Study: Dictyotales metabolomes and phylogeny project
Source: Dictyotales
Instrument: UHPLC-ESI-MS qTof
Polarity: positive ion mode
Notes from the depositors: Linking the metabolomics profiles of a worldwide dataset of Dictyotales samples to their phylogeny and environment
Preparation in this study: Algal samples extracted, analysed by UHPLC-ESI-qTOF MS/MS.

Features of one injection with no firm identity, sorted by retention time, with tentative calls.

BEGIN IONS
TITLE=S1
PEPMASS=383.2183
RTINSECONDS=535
105.070 4 C8H9+
109.064 7 C7H9O+
119.086 5 C9H11+
173.132 5 C13H17+
201.128 10 C14H17O+
226.159 10
227.142 5 C16H19O+
282.221 31
283.204 4
283.222 8
301.217 7 C20H29O2+ loss of C2H3NaO2
323.200 6
326.213 6
383.218 100 C22H32NaO4+ precursor
END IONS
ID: C22H32NaO4+; most likely C22H32O4 as [M+Na]+. No structure assigned.

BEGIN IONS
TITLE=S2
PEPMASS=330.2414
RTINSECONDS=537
91.054 37 C7H7+
105.070 65 C8H9+
107.085 79 C8H11+
109.066 35
109.101 41 C8H13+
119.085 43 C9H11+
131.085 41 C10H11+
148.113 88 C10H14N+
159.118 42
169.100 45
216.175 100 C15H22N+
228.136 50
232.167 36
234.185 64 C15H24NO+ loss of C6H8O
END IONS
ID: Best ion formula, uncertain: C21H32NO2+.

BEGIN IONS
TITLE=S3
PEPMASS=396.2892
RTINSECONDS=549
107.085 2 C8H11+
131.086 2 C10H11+
147.105 2 C10H13N+•
187.146 2
226.159 5 C16H20N+
282.221 14 C20H28N+
283.221 3
299.194 3
299.207 3
301.215 4 C20H29O2+ loss of C6H9N
340.225 5 C22H30NO2+ loss of C4H8
340.241 2 C23H32O2+•
341.235 2 C22H31NO2+•
396.289 100 C26H38NO2+ precursor
END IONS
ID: Best ion formula, uncertain: C26H38NO2+.

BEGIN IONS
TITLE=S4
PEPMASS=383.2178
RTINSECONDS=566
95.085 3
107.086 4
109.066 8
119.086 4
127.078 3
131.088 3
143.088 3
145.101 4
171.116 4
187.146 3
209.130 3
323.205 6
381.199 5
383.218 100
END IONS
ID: Best ion formula, uncertain: C22H32NaO4+.

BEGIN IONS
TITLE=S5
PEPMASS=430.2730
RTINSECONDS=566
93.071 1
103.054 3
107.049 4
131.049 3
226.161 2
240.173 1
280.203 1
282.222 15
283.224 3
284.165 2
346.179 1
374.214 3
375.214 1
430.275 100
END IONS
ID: Low-mass fragments fit 107.049 C7H7O+, 103.054 C8H7+. No confident formula. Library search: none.

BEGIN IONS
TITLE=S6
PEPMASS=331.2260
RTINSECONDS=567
81.069 66 C6H9+
91.054 87 C7H7+
93.070 73 C7H9+
105.070 89 C8H9+
109.065 67 C7H9O+
109.101 76 C8H13+
119.085 87 C9H11+
127.075 72 C7H11O2+
129.069 85 C10H9+
131.084 69
147.082 100
157.102 69 C12H13+
281.191 74 C20H25O+ loss of CH6O2
299.208 78
END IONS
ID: Ion formula C21H31O3+; adduct and structure open.

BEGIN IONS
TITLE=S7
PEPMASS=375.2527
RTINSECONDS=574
69.069 53 C5H9+
93.070 73 C7H9+
107.086 47 C8H11+
109.101 94 C8H13+
119.086 49 C9H11+
121.065 100 C8H9O+
143.085 69 C11H11+
147.117 55 C11H15+
157.102 53 C12H13+
171.116 48 C13H15+
173.095 59
185.132 76 C14H17+
217.158 77 C15H21O+
313.221 50
END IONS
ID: C23H35O4+; most likely C23H34O4 as [M+H]+. No structure assigned.

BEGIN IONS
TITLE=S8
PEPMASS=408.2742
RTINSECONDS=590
105.070 25 C8H9+
109.101 45 C8H13+
117.070 19 C9H9+
143.083 16
155.085 22 C12H11+
169.100 19 C13H13+
183.117 16 C14H15+
197.132 72 C15H17+
211.147 21 C16H19+
253.195 100
254.199 20
257.155 25
281.189 46 C20H25O+
313.216 71 C21H29O2+ loss of C2H9NO3
END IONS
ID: C23H38NO5+; most likely C23H34O5 as [M+NH4]+. No structure assigned.

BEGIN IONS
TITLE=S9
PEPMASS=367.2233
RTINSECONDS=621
81.069 2 C6H9+
95.085 1 C7H11+
105.069 2
105.075 2
107.086 2 C8H11+
109.065 6 C7H9O+
109.103 2
119.085 2 C9H11+
121.100 1
133.100 2 C10H13+
285.217 2 C18H30NaO+ loss of C4H2O2
307.202 2 C20H28NaO+ loss of C2H4O2
365.211 2
367.224 100 C22H32NaO3+ precursor
END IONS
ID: Best ion formula, uncertain: C22H32NaO3+.
Ranked candidates for C22H32O3 [M+Na]+: Medrysone, CC(=O)C1CCC2C3CC(C)C4=CC(=O)CCC4(C)C3C(O)CC12C: 24%; none of these: 76%

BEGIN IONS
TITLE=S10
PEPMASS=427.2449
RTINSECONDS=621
81.070 6 C6H9+
95.085 6 C7H11+
109.065 18 C7H9O+
109.099 8
133.102 5 C10H13+
283.204 20 C18H28NaO+
319.296 6
336.328 7
365.212 25
366.213 7
367.225 73 C22H32NaO3+ loss of C2H4O2
368.226 21
425.223 29
427.246 100 C24H36NaO5+ precursor
END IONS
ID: C24H36NaO5+; most likely C24H36O5 as [M+Na]+. No structure assigned. Likely class: Prenol lipids.
Ranked candidates for C24H36O5 [M+Na]+: CC(=O)OC1C(C)=CC(O)CC(C)=CCCC(C)=CC=C(C(C)C)C1OC(C)=O: 7%; CC(=O)OC1CC(C)=CC(=O)CC(C)C=CC2(C)CCC(C(C)(C)OC(C)=O)C12: 6%; none of these: 87%

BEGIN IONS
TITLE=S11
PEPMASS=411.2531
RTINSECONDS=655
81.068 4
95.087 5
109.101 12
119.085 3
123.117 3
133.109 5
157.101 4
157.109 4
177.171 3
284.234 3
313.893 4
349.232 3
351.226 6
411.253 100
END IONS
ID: Best ion formula, uncertain: C26H35O4+.

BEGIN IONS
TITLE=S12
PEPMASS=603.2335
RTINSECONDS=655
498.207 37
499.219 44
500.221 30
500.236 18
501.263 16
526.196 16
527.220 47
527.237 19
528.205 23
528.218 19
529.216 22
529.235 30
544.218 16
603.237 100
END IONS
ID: Mass differences fit C2H2O3 to 529.235. No confident formula. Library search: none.

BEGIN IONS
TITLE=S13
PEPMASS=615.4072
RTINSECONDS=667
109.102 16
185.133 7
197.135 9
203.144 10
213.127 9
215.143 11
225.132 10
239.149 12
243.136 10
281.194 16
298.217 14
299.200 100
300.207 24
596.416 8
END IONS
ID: Low-mass fragments fit 109.102 C8H13+. No confident formula. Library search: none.

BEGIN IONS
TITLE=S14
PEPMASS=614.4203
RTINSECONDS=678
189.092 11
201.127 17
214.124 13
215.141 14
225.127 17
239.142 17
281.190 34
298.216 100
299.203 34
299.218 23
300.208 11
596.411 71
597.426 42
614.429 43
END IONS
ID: Mass differences fit H2O to 596.411. No confident formula. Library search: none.

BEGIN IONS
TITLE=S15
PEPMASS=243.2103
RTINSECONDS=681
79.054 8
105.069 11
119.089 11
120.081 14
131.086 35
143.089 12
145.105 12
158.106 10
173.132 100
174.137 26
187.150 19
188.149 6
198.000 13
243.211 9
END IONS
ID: Low-mass fragments fit 173.132 C13H17+, 131.086 C10H11+, 105.069 C8H9+, 79.054 C6H7+. Ranked ion formulas (unconfirmed): C18H27+ (score 0.45, explains 38%). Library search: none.

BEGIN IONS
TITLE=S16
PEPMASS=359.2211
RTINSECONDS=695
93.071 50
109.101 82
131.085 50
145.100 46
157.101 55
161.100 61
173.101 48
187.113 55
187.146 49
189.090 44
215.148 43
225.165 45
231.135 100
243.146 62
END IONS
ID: Ion formula C22H31O4+; adduct and structure open.

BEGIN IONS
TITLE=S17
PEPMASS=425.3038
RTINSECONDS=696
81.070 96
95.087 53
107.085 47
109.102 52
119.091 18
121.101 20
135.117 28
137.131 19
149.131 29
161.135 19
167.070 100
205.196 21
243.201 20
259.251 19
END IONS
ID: [M+H]+ of C28H40O3; a weak lead is CCCCCCCc1ccc(-c2ccc(C(=O)OC(C)(C)CCC(C)(C)O)cc2)cc1 or something close to it.

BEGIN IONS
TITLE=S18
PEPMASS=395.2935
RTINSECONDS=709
89.061 14
109.065 14 C7H9O+
109.100 23 C8H13+
119.085 12 C9H11+
123.114 12
135.115 15
137.060 100 C8H9O2+
138.063 14
149.132 24 C11H17+
163.077 13
175.072 14
195.127 19
199.113 12
259.240 17
END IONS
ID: Best ion formula, uncertain: C27H39O2+. Likely class: Prenol lipids.

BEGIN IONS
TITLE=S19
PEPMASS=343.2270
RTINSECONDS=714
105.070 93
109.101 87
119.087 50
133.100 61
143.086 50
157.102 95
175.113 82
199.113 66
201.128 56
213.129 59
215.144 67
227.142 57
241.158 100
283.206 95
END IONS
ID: Ion formula C22H31O3+; adduct and structure open.

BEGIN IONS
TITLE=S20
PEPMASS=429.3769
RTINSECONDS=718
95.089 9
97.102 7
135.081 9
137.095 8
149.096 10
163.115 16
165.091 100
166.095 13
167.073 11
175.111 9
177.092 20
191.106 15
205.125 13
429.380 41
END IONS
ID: Low-mass fragments fit 135.081 C9H11O+. No confident formula. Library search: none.

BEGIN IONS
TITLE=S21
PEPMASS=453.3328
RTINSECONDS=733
89.059 32
101.095 10
107.070 16 C4H11O3+
145.121 34 C8H17O2+
155.069 66 C8H11O3+
157.085 11 C8H13O3+
163.132 41 C8H19O3+
163.141 31
187.037 100 C9H8NaO3+
188.050 11
205.044 9
255.160 10
317.205 27
453.338 35 C28H46NaO3+ precursor
END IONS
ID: Best ion formula, uncertain: C28H46NaO3+. This ion alone may not settle the call.

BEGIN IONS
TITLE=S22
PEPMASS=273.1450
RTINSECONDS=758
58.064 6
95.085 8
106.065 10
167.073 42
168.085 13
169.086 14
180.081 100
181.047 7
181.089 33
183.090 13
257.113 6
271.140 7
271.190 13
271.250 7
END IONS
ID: Low-mass fragments fit 106.065 C7H8N+, 95.085 C7H11+. No confident formula. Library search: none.
